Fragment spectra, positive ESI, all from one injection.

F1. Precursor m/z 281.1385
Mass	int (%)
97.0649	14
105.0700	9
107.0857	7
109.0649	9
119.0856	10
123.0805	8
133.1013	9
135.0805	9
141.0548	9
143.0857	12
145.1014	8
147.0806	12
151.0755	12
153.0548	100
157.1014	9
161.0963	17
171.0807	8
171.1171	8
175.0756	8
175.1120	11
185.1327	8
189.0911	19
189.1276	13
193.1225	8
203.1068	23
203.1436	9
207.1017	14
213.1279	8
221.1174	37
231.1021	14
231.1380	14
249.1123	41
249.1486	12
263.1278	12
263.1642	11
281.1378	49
Ion formula C15H21O5+; adduct and structure open. A better scan would help confirm this. Confidence 0.95. tR 423 s.
Peak formulas, by exact mass: 97.0649 = C6H9O+; 105.0700 = C8H9+; 107.0857 = C8H11+; 109.0649 = C7H9O+; 119.0856 = C9H11+; 123.0805 = C8H11O+; 133.1013 = C10H13+; 135.0805 = C9H11O+; 141.0548 = C7H9O3+; 143.0857 = C11H11+; 147.0806 = C10H11O+; 151.0755 = C9H11O2+; 153.0548 = C8H9O3+; 157.1014 = C12H13+; 161.0963 = C11H13O+; 171.0807 = C12H11O+; 171.1171 = C13H15+; 175.0756 = C11H11O2+; 175.1120 = C12H15O+; 185.1327 = C14H17+ loss of CH4O5; 189.0911 = C12H13O2+ loss of C3H8O3; 189.1276 = C13H17O+ loss of C2H4O4; 193.1225 = C12H17O2+ loss of C3H4O3; 203.1068 = C13H15O2+ loss of C2H6O3; 203.1436 = C14H19O+ loss of CH2O4; 207.1017 = C12H15O3+ loss of C3H6O2; 221.1174 = C13H17O3+ loss of C2H4O2; 231.1021 = C14H15O3+ loss of CH6O2; 249.1123 = C14H17O4+ loss of CH4O; 263.1278 = C15H19O4+ loss of H2O; 281.1378 = C15H21O5+ (precursor)

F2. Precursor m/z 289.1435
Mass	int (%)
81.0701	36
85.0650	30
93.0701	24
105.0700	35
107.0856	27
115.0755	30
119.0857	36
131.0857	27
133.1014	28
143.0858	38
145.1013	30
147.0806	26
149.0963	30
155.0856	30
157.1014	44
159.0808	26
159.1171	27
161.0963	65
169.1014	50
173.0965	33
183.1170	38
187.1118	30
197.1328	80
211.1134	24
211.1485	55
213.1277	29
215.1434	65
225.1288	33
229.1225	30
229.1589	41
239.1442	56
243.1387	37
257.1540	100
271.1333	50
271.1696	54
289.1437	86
Ion formula C17H21O4+; adduct and structure open. Confidence 0.99. tR 424 s.
Peak formulas, by exact mass: 81.0701 = C6H9+; 85.0650 = C5H9O+; 93.0701 = C7H9+; 105.0700 = C8H9+; 107.0856 = C8H11+; 115.0755 = C6H11O2+; 119.0857 = C9H11+; 133.1014 = C10H13+; 143.0858 = C11H11+; 147.0806 = C10H11O+; 149.0963 = C10H13O+; 155.0856 = C12H11+; 157.1014 = C12H13+; 159.0808 = C11H11O+; 159.1171 = C12H15+; 161.0963 = C11H13O+; 169.1014 = C13H13+; 173.0965 = C12H13O+; 183.1170 = C14H15+; 187.1118 = C13H15O+; 197.1328 = C15H17+ loss of C2H4O4; 211.1485 = C16H19+ loss of CH2O4; 213.1277 = C15H17O+ loss of C2H4O3; 215.1434 = C15H19O+ loss of C2H2O3; 229.1225 = C15H17O2+ loss of C2H4O2; 243.1387 = C16H19O2+ loss of CH2O2; 271.1333 = C17H19O3+ loss of H2O; 289.1437 = C17H21O4+ (precursor)

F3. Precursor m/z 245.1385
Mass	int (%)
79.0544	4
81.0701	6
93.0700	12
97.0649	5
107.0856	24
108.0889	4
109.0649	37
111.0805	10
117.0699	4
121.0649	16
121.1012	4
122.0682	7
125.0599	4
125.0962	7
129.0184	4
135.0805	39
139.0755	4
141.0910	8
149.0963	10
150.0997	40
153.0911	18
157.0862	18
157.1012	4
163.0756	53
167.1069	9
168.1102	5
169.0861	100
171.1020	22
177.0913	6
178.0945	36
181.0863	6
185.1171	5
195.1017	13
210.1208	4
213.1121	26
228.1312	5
C12H21O5+; most likely C12H20O5 as [M+H]+. No structure assigned. Confidence 0.82. tR 426 s.
Peak formulas, by exact mass: 81.0701 = C6H9+; 93.0700 = C7H9+; 97.0649 = C6H9O+; 107.0856 = C8H11+; 109.0649 = C7H9O+; 111.0805 = C7H11O+; 117.0699 = C9H9+; 121.0649 = C8H9O+; 125.0962 = C8H13O+; 135.0805 = C9H11O+; 141.0910 = C8H13O2+; 149.0963 = C10H13O+ loss of C2H8O4; 153.0911 = C9H13O2+ loss of C3H8O3; 157.0862 = C8H13O3+ loss of C4H8O2; 163.0756 = C10H11O2+ loss of C2H10O3; 167.1069 = C10H15O2+ loss of C2H6O3; 169.0861 = C9H13O3+ loss of C3H8O2; 171.1020 = C9H15O3+ loss of C3H6O2; 177.0913 = C11H13O2+ loss of CH8O3; 181.0863 = C10H13O3+ loss of C2H8O2; 185.1171 = C10H17O3+ loss of C2H4O2; 195.1017 = C11H15O3+ loss of CH6O2; 213.1121 = C11H17O4+ loss of CH4O

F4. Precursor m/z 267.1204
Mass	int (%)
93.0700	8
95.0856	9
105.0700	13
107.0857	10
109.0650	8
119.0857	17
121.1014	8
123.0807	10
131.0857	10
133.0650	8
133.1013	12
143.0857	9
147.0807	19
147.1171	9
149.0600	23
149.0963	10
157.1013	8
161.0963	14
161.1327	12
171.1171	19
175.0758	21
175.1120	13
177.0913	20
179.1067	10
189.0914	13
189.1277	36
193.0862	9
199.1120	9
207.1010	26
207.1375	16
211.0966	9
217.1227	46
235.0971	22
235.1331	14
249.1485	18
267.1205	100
Tentative composition C12H20NaO5+. Confidence 0.67. tR 427 s.
Peak formulas, by exact mass: 93.0700 = C7H9+; 95.0856 = C7H11+; 105.0700 = C8H9+; 107.0857 = C8H11+; 109.0650 = C7H9O+; 119.0857 = C9H11+; 121.1014 = C9H13+; 123.0807 = C8H11O+; 133.0650 = C9H9O+; 133.1013 = C10H13+; 143.0857 = C11H11+; 147.0807 = C10H11O+; 147.1171 = C11H15+; 149.0600 = C9H9O2+; 149.0963 = C10H13O+; 161.0963 = C11H13O+; 175.0758 = C11H11O2+ loss of CH9NaO3; 175.1120 = C12H15O+ loss of H5NaO4; 177.0913 = C11H13O2+ loss of CH7NaO3; 179.1067 = C11H15O2+ loss of CH5NaO3; 189.0914 = C12H13O2+ loss of H7NaO3; 193.0862 = C11H13O3+ loss of CH7NaO2; 207.1010 = C12H15O3+ loss of H5NaO2; 211.0966 = C11H15O4+ loss of CH5NaO; 267.1205 = C12H20NaO5+ (precursor)

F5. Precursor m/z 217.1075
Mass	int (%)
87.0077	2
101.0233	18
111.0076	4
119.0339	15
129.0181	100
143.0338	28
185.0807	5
C10H17O5+; most likely C10H16O5 as [M+H]+. No structure assigned. Class: Keto acids and derivatives. Confidence 0.84. tR 429 s.
Peak formulas, by exact mass: 101.0233 = C4H5O3+; 119.0339 = C4H7O4+ loss of C6H10O; 129.0181 = C5H5O4+ loss of C5H12O; 143.0338 = C6H7O4+ loss of C4H10O; 185.0807 = C9H13O4+ loss of CH4O

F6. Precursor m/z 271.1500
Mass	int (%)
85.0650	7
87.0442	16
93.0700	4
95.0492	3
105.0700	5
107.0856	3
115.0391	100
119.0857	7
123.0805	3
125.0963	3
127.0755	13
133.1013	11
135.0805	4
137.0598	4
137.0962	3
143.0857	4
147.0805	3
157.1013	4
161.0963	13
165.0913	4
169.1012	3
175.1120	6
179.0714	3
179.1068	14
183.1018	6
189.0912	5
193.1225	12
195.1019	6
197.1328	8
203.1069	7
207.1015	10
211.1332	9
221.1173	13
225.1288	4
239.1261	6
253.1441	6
Low-mass fragments fit 133.1013 C10H13+, 119.0857 C9H11+, 87.0442 C4H7O2+, 85.0650 C5H9O+. tR 430 s.

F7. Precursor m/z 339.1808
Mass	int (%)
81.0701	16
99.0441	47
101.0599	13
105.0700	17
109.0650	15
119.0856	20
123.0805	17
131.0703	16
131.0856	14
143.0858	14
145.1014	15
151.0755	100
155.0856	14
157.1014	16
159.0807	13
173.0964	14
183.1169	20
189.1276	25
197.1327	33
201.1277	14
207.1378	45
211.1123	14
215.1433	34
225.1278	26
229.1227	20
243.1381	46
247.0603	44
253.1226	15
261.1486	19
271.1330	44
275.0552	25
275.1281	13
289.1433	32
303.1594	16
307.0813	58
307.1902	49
C18H27O6+; most likely C18H26O6 as [M+H]+. No structure assigned. Confidence 0.86. tR 432 s.
Peak formulas, by exact mass: 81.0701 = C6H9+; 99.0441 = C5H7O2+; 101.0599 = C5H9O2+; 105.0700 = C8H9+; 109.0650 = C7H9O+; 119.0856 = C9H11+; 123.0805 = C8H11O+; 131.0703 = C6H11O3+; 143.0858 = C11H11+; 151.0755 = C9H11O2+; 155.0856 = C12H11+; 157.1014 = C12H13+; 159.0807 = C11H11O+; 173.0964 = C12H13O+; 183.1169 = C14H15+; 189.1276 = C13H17O+; 197.1327 = C15H17+; 201.1277 = C14H17O+; 207.1378 = C13H19O2+; 211.1123 = C15H15O+; 215.1433 = C15H19O+; 225.1278 = C16H17O+; 229.1227 = C15H17O2+; 243.1381 = C16H19O2+ loss of C2H8O4; 253.1226 = C17H17O2+ loss of CH10O4; 261.1486 = C16H21O3+ loss of C2H6O3; 271.1330 = C17H19O3+ loss of CH8O3; 275.1281 = C16H19O4+ loss of C2H8O2; 289.1433 = C17H21O4+ loss of CH6O2; 303.1594 = C18H23O4+ loss of 2 H2O

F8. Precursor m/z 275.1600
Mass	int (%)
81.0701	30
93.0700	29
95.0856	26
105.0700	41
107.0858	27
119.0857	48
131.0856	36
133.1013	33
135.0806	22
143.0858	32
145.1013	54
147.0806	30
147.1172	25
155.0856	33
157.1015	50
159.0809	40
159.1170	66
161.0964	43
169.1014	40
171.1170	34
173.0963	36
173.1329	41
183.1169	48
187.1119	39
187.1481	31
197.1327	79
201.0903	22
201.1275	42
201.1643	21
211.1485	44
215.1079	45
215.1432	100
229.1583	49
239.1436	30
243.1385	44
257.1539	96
Low-mass fragments fit 173.1329 C13H17+, 135.0806 C9H11O+, 133.1013 C10H13+, 119.0857 C9H11+, 107.0858 C8H11+, 105.0700 C8H9+, 95.0856 C7H11+, 93.0700 C7H9+, 81.0701 C6H9+. tR 432 s.

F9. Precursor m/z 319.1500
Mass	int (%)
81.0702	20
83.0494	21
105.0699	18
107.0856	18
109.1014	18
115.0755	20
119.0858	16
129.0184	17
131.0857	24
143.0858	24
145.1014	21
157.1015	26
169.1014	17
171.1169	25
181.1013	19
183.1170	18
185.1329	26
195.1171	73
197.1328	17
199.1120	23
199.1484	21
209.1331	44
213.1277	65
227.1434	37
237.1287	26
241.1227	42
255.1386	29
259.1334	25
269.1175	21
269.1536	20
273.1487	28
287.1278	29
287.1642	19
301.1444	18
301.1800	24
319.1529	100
Reads as calcium adduct ion (CaC13H29NO3S+). Confidence 0.56. tR 437 s.

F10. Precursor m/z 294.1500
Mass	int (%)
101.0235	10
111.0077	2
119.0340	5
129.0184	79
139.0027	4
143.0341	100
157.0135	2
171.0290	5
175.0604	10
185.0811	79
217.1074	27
Low-mass fragments fit 119.0340 C4H7O4+, 101.0235 C4H5O3+. tR 437 s.

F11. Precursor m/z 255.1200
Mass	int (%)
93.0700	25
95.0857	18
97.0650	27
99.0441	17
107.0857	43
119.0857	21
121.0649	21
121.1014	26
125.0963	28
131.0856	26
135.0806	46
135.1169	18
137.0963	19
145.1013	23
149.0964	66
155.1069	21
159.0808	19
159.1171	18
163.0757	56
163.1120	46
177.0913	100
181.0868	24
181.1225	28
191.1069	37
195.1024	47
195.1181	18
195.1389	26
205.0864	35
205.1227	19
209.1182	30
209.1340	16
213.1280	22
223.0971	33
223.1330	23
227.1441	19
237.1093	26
Tentative composition C11H20NaO5+. Confidence 0.75. tR 438 s.
Peak formulas, by exact mass: 93.0700 = C7H9+; 95.0857 = C7H11+; 97.0650 = C6H9O+; 99.0441 = C5H7O2+; 107.0857 = C8H11+; 119.0857 = C9H11+; 121.0649 = C8H9O+; 121.1014 = C9H13+; 125.0963 = C8H13O+; 135.0806 = C9H11O+; 135.1169 = C10H15+; 137.0963 = C9H13O+; 149.0964 = C10H13O+; 155.1069 = C9H15O2+; 159.0808 = C11H11O+ loss of H9NaO4; 163.0757 = C10H11O2+ loss of CH9NaO3; 163.1120 = C11H15O+ loss of H5NaO4; 177.0913 = C11H13O2+ loss of H7NaO3; 181.0868 = C10H13O3+ loss of CH7NaO2; 181.1225 = C11H17O2+ loss of H3NaO3; 195.1024 = C11H15O3+ loss of H5NaO2; 237.1093 = C11H18NaO4+ loss of H2O

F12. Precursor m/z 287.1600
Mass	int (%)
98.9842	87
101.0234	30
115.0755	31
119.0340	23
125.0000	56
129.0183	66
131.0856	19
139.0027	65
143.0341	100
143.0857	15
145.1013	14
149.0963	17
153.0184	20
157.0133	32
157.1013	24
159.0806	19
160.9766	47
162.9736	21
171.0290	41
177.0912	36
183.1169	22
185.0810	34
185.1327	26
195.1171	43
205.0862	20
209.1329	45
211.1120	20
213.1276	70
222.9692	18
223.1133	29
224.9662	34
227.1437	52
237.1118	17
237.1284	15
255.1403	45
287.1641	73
Low-mass fragments fit 171.0290 C7H7O5+, 157.0133 C6H5O5+, 149.0963 C10H13O+, 143.0341 C6H7O4+, 129.0183 C5H5O4+, 119.0340 C4H7O4+, 115.0755 C6H11O2+, 101.0234 C4H5O3+. tR 440 s.

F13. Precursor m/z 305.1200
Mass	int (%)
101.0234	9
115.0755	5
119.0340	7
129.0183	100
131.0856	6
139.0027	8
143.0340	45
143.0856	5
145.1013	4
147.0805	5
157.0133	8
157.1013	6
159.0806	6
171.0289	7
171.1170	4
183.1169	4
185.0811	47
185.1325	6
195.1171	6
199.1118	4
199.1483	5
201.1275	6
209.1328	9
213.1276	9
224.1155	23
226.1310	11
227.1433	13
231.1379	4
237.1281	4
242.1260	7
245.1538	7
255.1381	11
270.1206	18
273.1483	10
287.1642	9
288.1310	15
Low-mass fragments fit 157.1013 C12H13+, 143.0856 C11H11+, 119.0340 C4H7O4+, 101.0234 C4H5O3+. tR 441 s.

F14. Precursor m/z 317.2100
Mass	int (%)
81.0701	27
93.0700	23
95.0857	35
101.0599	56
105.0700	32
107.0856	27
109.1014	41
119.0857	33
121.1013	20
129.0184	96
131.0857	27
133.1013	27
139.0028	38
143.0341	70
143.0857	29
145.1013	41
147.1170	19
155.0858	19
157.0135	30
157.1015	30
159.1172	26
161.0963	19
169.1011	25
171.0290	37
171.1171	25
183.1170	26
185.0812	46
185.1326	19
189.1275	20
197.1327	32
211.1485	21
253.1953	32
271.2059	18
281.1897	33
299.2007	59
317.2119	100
Tentative composition C20H29O3+. Confidence 0.80. tR 444 s.
Peak formulas, by exact mass: 81.0701 = C6H9+; 93.0700 = C7H9+; 95.0857 = C7H11+; 101.0599 = C5H9O2+; 105.0700 = C8H9+; 107.0856 = C8H11+; 109.1014 = C8H13+; 119.0857 = C9H11+; 121.1013 = C9H13+; 133.1013 = C10H13+; 143.0857 = C11H11+; 147.1170 = C11H15+; 155.0858 = C12H11+; 157.1015 = C12H13+; 159.1172 = C12H15+; 161.0963 = C11H13O+; 169.1011 = C13H13+; 171.1171 = C13H15+; 183.1170 = C14H15+; 185.1326 = C14H17+; 189.1275 = C13H17O+; 197.1327 = C15H17+; 211.1485 = C16H19+; 253.1953 = C19H25+ loss of CH2O2 + H2O; 271.2059 = C19H27O+ loss of CH2O2; 281.1897 = C20H25O+ loss of 2 H2O; 299.2007 = C20H27O2+ loss of H2O; 317.2119 = C20H29O3+ (precursor)

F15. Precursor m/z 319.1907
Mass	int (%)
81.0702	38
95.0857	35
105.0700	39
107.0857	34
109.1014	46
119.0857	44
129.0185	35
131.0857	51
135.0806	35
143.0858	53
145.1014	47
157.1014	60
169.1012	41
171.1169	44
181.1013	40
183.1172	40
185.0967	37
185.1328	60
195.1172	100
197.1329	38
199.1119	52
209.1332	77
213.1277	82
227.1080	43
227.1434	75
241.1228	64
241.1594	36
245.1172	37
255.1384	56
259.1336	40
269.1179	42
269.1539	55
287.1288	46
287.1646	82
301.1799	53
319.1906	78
Ion formula C19H27O4+; adduct and structure open. Confidence 0.99. tR 444 s.
Peak formulas, by exact mass: 81.0702 = C6H9+; 95.0857 = C7H11+; 105.0700 = C8H9+; 107.0857 = C8H11+; 109.1014 = C8H13+; 119.0857 = C9H11+; 129.0185 = C5H5O4+; 135.0806 = C9H11O+; 143.0858 = C11H11+; 157.1014 = C12H13+; 169.1012 = C13H13+; 171.1169 = C13H15+; 183.1172 = C14H15+; 185.0967 = C13H13O+; 185.1328 = C14H17+; 197.1329 = C15H17+; 199.1119 = C14H15O+; 209.1332 = C16H17+; 213.1277 = C15H17O+; 227.1434 = C16H19O+ loss of C3H8O3; 241.1228 = C16H17O2+ loss of C3H10O2; 241.1594 = C17H21O+ loss of C2H6O3; 245.1172 = C15H17O3+ loss of C4H10O; 255.1384 = C17H19O2+ loss of C2H8O2; 259.1336 = C16H19O3+ loss of C3H8O; 269.1539 = C18H21O2+ loss of CH6O2; 287.1646 = C18H23O3+ loss of CH4O; 301.1799 = C19H25O3+ loss of H2O; 319.1906 = C19H27O4+ (precursor)

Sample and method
Source given for the study: environmental samples
Mass spectrometer: Q Exactive
Preparation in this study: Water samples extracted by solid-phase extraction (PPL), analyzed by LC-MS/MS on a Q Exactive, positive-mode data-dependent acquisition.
Setting: coral reef, Moorea
Extract: solid-phase extraction (PPL)
Material: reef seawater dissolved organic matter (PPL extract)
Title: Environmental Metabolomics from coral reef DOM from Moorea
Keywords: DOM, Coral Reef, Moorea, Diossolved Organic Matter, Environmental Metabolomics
